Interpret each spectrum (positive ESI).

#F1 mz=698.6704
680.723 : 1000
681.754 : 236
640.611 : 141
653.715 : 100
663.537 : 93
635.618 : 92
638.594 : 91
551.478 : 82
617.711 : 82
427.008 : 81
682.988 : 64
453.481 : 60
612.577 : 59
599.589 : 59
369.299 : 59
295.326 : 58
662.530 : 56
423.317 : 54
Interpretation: Tentative composition C47H86NO2+. What was isolated is the M+2 isotope of that ion. It comes off at 73.8 min.

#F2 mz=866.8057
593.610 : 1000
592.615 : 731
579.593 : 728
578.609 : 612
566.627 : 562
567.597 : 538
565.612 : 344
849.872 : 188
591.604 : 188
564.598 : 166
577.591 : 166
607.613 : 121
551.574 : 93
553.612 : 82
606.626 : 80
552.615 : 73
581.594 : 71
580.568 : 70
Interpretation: Tentative composition C54H106NO6+. What was isolated is the M+2 isotope of that ion. It comes off at 71.3 min.

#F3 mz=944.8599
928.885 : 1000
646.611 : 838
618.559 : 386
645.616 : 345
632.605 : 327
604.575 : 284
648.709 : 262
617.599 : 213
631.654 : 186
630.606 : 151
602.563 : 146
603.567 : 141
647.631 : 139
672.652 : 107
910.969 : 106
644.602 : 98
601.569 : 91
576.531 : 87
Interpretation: Tentative composition C60H114NO6+. It comes off at 72.0 min.

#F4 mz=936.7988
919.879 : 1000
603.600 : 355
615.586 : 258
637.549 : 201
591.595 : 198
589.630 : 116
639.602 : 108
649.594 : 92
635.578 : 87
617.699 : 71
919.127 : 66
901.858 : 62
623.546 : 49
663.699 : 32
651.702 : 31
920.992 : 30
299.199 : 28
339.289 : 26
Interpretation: Tentative composition C60H106NO6+. It comes off at 69.9 min.

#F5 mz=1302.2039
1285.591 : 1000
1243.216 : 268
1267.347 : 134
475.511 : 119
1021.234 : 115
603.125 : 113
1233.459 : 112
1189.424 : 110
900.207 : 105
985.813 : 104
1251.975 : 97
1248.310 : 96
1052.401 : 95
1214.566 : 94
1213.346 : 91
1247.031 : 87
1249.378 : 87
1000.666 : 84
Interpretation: Tentative composition C90H157O4+. This ion alone may not settle the call. It comes off at 72.9 min.

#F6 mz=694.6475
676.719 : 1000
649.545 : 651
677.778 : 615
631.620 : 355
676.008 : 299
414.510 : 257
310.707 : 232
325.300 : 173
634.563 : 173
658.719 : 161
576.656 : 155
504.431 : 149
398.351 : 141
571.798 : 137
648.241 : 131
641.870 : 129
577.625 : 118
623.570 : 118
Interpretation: Likely inorganic or metal-containing ion. It comes off at 72.0 min.

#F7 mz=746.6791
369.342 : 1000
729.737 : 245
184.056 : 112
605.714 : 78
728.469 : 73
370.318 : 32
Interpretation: Tentative composition C51H88NO2+. A better scan would help confirm this. It comes off at 73.2 min.

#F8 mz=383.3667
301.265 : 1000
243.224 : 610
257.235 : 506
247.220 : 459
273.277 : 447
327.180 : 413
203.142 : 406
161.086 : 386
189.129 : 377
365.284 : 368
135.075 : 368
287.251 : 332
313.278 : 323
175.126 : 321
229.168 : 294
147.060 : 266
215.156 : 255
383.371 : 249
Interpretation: Ion formula C28H47+; adduct and structure open. A better scan would help confirm this. Much of the strong signal is not assigned to this ion. It comes off at 73.4 min.

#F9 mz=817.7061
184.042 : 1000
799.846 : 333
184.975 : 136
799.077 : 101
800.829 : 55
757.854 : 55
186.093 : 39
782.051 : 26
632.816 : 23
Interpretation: Tentative composition C47H96N2O6P+. What was isolated is the M+2 isotope of that ion. It comes off at 74.2 min.

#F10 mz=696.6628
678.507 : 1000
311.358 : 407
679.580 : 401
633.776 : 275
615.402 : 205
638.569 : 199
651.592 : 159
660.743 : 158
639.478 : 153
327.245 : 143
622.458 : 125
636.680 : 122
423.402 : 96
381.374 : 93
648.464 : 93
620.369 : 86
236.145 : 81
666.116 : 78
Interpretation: Tentative composition C47H86NO2+. It comes off at 72.7 min.

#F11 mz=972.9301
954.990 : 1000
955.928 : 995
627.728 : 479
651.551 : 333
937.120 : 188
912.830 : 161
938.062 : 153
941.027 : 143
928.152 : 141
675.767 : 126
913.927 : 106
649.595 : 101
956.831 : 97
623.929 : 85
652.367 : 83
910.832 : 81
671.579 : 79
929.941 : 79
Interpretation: Tentative composition C63H122NO5+. It comes off at 74.1 min.

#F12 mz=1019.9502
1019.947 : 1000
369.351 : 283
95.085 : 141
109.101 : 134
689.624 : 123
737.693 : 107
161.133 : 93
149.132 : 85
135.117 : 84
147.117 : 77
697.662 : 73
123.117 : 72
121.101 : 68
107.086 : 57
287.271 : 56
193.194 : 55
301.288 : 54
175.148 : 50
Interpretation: By mass alone: 161.133 C12H17+, 149.132 C11H17+, 147.117 C11H15+, 135.117 C10H15+, 123.117 C9H15+, 121.101 C9H13+, 109.101 C8H13+, 107.086 C8H11+, 95.085 C7H11+. It comes off at 72.9 min.

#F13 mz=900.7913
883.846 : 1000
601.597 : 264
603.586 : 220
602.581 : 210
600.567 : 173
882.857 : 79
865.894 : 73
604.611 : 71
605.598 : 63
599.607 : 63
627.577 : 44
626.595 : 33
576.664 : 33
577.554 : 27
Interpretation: Tentative composition C57H104NO6+. What was isolated is the M+2 isotope of that ion. It comes off at 69.8 min.

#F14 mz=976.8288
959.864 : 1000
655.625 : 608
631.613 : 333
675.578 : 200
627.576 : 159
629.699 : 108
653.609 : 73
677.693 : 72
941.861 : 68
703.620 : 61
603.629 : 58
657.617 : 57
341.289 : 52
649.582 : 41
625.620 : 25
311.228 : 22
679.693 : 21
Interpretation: Tentative composition C63H110NO6+. It comes off at 70.6 min.

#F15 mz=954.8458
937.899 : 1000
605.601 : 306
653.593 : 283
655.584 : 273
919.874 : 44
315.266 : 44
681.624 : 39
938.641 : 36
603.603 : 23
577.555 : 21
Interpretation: Tentative composition C61H112NO6+. Much of the strong signal is not assigned to this ion. It comes off at 71.5 min.

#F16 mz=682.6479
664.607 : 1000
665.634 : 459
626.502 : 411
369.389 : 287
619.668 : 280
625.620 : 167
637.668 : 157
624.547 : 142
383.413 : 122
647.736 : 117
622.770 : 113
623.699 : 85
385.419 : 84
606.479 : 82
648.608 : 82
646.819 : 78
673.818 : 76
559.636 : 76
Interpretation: Likely inorganic or metal-containing ion. It comes off at 73.4 min.

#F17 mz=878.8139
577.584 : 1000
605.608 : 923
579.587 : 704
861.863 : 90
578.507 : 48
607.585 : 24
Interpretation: Ion formula C55H108NO6+; adduct and structure open. A better scan would help confirm this. It comes off at 72.0 min.

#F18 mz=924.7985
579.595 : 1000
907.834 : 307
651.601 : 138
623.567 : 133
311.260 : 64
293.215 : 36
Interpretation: Tentative composition C59H106NO6+. A better scan would help confirm this. It comes off at 70.7 min.

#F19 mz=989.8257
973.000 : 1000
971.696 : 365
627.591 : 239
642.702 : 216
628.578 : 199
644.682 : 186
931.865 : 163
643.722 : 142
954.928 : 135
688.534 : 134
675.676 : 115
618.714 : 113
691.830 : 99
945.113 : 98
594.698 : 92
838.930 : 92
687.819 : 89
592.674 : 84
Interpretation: Tentative composition C63H109N2O6+. This ion alone may not settle the call. It comes off at 69.8 min.

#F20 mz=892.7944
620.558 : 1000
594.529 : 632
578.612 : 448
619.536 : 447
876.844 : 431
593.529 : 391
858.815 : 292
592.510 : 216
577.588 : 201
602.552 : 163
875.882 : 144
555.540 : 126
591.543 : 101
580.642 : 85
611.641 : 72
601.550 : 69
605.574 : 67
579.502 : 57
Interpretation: Tentative composition C55H106NO7+. It comes off at 71.1 min.

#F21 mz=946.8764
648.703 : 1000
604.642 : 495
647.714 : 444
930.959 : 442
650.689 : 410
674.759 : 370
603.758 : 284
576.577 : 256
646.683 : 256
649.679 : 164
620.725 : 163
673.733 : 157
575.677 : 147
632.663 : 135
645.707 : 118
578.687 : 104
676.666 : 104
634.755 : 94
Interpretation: Tentative composition C60H116NO6+. It comes off at 72.8 min.

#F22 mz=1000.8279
983.872 : 1000
651.574 : 324
653.576 : 232 = C43H75NO3+•
655.600 : 163 = C44H79O3+
701.596 : 136 = C44H79NO5+•
654.608 : 111 = C48H78+•
703.605 : 103 = C48H79O3+
679.615 : 75 = C50H79+
965.893 : 71
649.605 : 40
627.624 : 34
652.543 : 32
677.603 : 32
699.566 : 30
313.289 : 23
984.823 : 21
Interpretation: Tentative composition C65H110NO6+. A better scan would help confirm this. It comes off at 69.8 min.

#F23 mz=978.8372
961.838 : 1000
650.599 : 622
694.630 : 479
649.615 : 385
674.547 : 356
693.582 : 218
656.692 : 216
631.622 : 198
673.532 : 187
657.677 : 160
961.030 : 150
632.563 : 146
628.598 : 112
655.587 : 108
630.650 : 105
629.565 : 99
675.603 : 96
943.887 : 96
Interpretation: Tentative composition C63H110NO6+. What was isolated is the M+2 isotope of that ion. It comes off at 69.9 min.

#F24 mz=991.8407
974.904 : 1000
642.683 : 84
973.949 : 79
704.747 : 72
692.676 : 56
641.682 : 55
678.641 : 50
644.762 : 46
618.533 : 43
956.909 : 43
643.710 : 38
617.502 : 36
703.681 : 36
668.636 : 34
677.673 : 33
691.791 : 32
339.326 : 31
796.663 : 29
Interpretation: Tentative composition C63H111N2O6+. This ion alone may not settle the call. Much of the strong signal is not assigned to this ion. It comes off at 70.7 min.

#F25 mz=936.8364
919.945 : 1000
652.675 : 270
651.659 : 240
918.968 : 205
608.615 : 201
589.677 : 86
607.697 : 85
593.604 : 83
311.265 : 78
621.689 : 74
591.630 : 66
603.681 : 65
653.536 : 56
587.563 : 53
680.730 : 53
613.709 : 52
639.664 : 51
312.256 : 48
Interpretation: Tentative composition C61H110NO5+. This ion alone may not settle the call. It comes off at 71.4 min.

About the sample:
Organism or sample type: Mus musculus
Acquired on: LTQ Orbitrap Velos Pro
Material: lung
Time: 7 days
Method: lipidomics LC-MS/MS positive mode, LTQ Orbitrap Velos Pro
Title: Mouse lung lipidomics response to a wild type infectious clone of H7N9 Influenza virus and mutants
Tags: omics, lipidomics, H7N9
